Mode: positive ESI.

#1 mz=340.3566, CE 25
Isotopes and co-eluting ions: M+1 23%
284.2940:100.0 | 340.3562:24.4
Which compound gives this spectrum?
Composition C22H46NO+; not identified further. This scan alone may not settle the call. Retention 368 s.

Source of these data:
Sample origin: Mus musculus
MS platform: Thermo Q Exactive Plus Orbitrap
Run details: treatment: 24 h fasting then N-acetylcysteine; method: positive mode, reversed phase C18; time: 3 h NAC; genotype: wild type; material: liver; chromatography: Reversed phase; ACQUITY UPLC CSH C18 (100 x 2.1mm,1.7um)
Data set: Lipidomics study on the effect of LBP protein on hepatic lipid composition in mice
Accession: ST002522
